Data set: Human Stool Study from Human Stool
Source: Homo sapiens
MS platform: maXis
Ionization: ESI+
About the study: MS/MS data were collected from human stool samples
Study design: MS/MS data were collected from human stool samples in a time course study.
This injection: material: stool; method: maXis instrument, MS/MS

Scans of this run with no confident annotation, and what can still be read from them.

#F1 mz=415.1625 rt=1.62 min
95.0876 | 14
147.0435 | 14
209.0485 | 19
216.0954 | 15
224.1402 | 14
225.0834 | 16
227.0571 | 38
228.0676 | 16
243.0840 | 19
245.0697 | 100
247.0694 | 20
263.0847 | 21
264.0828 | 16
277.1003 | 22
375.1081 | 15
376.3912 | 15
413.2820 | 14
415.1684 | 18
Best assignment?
Not annotated.

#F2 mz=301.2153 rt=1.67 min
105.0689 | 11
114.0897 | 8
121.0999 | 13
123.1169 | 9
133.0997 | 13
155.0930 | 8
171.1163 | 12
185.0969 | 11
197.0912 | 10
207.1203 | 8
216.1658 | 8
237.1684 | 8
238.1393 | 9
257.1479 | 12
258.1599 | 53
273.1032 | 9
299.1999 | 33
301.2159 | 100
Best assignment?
Best ion formula, uncertain: C20H29O2+.

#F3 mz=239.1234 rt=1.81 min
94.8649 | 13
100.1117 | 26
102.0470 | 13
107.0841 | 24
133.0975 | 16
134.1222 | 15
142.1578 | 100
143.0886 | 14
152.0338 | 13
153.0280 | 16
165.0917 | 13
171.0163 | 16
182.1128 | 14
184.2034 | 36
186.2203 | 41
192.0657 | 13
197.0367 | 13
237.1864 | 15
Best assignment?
Small ions: 100.1117 C6H14N+.

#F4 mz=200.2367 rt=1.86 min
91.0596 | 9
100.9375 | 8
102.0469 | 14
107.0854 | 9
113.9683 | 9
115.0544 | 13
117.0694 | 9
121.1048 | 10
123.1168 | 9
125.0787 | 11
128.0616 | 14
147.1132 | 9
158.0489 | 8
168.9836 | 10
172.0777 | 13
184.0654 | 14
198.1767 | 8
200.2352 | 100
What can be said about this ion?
Best ion formula, uncertain: C13H30N+.

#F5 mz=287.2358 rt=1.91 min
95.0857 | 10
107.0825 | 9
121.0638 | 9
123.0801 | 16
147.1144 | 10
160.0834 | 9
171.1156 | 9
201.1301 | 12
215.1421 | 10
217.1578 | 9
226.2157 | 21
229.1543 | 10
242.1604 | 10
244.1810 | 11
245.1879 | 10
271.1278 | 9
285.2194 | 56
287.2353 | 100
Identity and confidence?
Best ion formula, uncertain: C20H31O+.

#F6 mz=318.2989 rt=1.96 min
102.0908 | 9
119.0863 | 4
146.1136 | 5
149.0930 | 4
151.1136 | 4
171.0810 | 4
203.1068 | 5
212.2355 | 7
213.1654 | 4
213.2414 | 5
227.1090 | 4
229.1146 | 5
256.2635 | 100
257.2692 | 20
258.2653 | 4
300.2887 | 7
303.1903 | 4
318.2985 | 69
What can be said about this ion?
Best ion formula, uncertain: C18H40NO3+.
Peak assignments: m/z 318.2985 C18H40NO3+ (precursor) | m/z 300.2887 C18H38NO2+ loss of H2O | m/z 256.2635 C16H34NO+ loss of C2H6O2 | m/z 212.2355 C14H30N+ | m/z 102.0908 C5H12NO+

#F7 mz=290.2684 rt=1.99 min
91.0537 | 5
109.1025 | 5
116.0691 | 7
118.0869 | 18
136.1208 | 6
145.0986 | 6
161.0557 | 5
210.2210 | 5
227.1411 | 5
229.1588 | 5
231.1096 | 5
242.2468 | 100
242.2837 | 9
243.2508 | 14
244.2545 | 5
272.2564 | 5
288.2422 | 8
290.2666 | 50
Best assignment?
Best ion formula, uncertain: C16H36NO3+.
Peak assignments: m/z 290.2666 C16H36NO3+ (precursor) | m/z 272.2564 C16H34NO2+ loss of H2O | m/z 242.2468 C15H32NO+ loss of CH4O2 | m/z 210.2210 C14H28N+ loss of C2H8O3 | m/z 118.0869 C5H12NO2+ | m/z 116.0691 C5H10NO2+ | m/z 109.1025 C8H13+ | m/z 91.0537 C7H7+

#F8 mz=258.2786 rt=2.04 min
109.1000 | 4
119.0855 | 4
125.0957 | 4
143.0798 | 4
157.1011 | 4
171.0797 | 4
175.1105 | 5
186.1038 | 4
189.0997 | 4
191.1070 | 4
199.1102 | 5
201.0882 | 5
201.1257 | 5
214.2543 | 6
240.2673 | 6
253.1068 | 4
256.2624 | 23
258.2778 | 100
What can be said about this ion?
Best ion formula, uncertain: C16H36NO+.

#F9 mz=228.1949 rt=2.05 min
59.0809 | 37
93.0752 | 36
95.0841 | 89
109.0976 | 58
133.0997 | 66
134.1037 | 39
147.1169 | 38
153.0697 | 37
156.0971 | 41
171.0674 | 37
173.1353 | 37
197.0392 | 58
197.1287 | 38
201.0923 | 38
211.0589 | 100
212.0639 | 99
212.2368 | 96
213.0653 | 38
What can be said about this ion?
Best ion formula, uncertain: C13H26NO2+.

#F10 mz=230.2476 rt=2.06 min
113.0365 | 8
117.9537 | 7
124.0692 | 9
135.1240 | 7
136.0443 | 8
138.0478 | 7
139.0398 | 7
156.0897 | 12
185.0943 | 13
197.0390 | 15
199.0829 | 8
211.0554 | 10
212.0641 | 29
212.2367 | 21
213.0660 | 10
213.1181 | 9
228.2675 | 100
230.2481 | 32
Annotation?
Best ion formula, uncertain: C14H32NO+. Much of the strong signal is not assigned to this ion.

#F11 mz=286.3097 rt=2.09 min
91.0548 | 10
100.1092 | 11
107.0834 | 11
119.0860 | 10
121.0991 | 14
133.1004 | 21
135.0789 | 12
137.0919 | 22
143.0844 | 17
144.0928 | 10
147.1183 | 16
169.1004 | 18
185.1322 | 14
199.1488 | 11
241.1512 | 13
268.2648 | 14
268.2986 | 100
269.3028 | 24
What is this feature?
Best ion formula, uncertain: C18H40NO+.

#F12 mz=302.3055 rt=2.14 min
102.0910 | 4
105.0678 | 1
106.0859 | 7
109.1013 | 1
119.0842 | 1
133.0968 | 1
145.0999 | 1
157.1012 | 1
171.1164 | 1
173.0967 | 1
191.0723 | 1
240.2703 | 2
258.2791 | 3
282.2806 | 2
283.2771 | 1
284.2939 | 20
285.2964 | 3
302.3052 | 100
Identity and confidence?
Likely formula C18H39NO2 ([M+H]+, ion C18H40NO2+).
Peak assignments: m/z 302.3052 C18H40NO2+ (precursor) | m/z 284.2939 C18H38NO+ loss of H2O | m/z 258.2791 C16H36NO+ loss of C2H4O | m/z 240.2703 C16H34N+ loss of C2H6O2 | m/z 109.1013 C8H13+ | m/z 106.0859 C4H12NO2+ | m/z 102.0910 C5H12NO+

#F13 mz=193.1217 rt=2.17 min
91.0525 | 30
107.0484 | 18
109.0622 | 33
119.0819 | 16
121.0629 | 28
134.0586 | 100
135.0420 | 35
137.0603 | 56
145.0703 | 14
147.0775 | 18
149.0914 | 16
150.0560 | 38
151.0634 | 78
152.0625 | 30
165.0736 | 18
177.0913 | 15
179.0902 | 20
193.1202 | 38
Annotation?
Best ion formula, uncertain: C12H17O2+. Much of the strong signal is not assigned to this ion.

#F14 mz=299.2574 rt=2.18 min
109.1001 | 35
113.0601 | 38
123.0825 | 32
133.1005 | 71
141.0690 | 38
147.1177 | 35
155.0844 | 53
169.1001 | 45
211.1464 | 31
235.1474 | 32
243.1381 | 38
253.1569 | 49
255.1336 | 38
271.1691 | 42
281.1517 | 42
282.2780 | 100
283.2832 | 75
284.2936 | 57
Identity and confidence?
Unknown.

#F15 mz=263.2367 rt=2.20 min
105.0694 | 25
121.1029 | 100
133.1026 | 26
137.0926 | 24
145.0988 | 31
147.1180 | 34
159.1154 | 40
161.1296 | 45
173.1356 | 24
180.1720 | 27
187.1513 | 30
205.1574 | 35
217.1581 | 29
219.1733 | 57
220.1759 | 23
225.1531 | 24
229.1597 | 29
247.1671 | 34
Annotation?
Best ion formula, uncertain: C18H31O+. Much of the strong signal is not assigned to this ion.

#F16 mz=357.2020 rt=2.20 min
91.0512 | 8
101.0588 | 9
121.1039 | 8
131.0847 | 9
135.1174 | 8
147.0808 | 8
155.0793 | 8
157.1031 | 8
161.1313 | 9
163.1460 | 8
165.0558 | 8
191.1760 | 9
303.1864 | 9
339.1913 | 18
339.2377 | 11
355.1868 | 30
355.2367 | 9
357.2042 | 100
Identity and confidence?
Best ion formula, uncertain: C20H30NaO4+.

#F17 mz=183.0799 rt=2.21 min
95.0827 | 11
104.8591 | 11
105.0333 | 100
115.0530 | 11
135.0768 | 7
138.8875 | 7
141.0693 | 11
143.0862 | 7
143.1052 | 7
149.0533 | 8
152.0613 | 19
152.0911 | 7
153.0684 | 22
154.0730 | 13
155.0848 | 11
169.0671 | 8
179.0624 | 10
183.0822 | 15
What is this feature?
Likely formula C13H10O ([M+H]+, ion C13H11O+).
Peak assignments: m/z 183.0822 C13H11O+ (precursor) | m/z 155.0848 C12H11+ loss of CO | m/z 153.0684 C12H9+ loss of CH2O | m/z 141.0693 C11H9+ loss of C2H2O | m/z 115.0530 C9H7+ loss of C4H4O | m/z 105.0333 C7H5O+ loss of C6H6
Possible structures for C13H10O [M+H]+ (probability): Xanthene, c1ccc2c(c1)Cc1ccccc1O2, p=0.24 | 2-(3-phenylpropa-1,2-dienyl)furan, C(=Cc1ccccc1)=Cc1ccco1, p=0.13 | Atractylodin, CC=CC#CC#CC=Cc1ccco1, p=0.12 | Carlina oxide, C(#Cc1ccco1)Cc1ccccc1, p=0.08 | Benzophenone, O=C(c1ccccc1)c1ccccc1, p=0.06 | none of these, p=0.37

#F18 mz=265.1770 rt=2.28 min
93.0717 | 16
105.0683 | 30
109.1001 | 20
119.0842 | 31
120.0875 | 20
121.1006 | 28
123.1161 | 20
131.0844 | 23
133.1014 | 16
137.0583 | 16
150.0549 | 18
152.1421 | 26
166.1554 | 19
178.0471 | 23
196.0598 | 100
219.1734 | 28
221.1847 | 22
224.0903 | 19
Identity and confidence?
Mass differences fit CH2O2 to 219.1734. Small ions: 93.0717 C7H9+.

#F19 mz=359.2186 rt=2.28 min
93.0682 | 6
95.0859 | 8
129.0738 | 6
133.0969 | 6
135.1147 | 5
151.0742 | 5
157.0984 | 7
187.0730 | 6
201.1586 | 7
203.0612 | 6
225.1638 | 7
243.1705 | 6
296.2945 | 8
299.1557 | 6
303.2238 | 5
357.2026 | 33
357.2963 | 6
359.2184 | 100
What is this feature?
Best ion formula, uncertain: C20H32NaO4+.

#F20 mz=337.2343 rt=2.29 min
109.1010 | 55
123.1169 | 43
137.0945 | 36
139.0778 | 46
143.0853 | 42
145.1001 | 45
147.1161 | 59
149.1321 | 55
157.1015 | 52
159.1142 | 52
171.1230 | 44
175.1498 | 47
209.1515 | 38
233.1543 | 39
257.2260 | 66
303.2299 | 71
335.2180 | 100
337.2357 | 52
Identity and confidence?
Candidate ion formulas, none certain: C20H33O4+ (score 0.70, explains 73%). Assuming C20H33O4+: fragment formulas: 257.2260 C19H29+, 233.1543 C15H21O2+, 209.1515 C13H21O2+, 175.1498 C13H19+, 157.1015 C12H13+, 149.1321 C11H17+, 147.1161 C11H15+, 145.1001 C11H13+, 143.0853 C11H11+, 137.0945 C9H13O+, 123.1169 C9H15+, 109.1010 C8H13+.

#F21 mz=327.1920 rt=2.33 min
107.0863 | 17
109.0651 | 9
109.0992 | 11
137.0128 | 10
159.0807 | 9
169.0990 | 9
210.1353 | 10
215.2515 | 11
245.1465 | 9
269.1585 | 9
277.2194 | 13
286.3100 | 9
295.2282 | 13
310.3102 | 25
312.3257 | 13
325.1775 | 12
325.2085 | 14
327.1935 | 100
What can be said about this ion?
The ion is C19H28NaO3+. This ion alone may not settle the call.

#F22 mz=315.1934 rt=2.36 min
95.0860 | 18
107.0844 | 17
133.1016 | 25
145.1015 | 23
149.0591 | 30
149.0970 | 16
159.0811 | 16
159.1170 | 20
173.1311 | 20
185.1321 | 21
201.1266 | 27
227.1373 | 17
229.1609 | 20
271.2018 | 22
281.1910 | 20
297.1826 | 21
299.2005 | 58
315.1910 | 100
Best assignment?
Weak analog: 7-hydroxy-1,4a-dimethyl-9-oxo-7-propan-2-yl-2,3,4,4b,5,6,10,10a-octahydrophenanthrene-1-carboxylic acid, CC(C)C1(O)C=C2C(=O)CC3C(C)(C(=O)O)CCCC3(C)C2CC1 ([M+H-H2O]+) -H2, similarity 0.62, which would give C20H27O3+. Mass differences fit H2O to 297.1826, CO2 to 271.2018.

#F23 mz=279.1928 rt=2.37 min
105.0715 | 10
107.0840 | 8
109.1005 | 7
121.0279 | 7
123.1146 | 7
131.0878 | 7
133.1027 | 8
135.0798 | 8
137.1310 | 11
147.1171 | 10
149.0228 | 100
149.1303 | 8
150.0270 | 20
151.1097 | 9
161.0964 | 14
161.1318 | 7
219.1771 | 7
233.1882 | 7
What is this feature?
Candidate ion formulas, none certain: C17H27O3+ (score 0.36, explains 72%).

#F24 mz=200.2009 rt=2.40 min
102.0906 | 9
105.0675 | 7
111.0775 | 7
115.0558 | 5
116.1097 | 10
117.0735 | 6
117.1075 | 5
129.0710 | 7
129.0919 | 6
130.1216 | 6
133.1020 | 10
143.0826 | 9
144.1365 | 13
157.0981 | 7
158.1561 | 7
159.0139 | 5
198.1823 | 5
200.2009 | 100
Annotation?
Best ion formula, uncertain: C12H26NO+.

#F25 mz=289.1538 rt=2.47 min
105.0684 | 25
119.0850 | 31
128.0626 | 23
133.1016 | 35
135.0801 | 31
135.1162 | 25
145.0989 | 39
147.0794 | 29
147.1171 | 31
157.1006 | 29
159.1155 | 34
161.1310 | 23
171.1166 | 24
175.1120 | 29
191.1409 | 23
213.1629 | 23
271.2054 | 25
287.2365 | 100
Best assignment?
Best ion formula, uncertain: C12H27NaO4P+. The call may need more than this one scan.
Peak assignments: m/z 147.1171 C11H15+ | m/z 135.0801 C9H11O+ | m/z 133.1016 C10H13+
Possible structures for C12H27O4P [M+Na]+ (probability): Tributyl phosphate, CCCCOP(=O)(OCCCC)OCCCC, p=0.35 | none of these, p=0.65
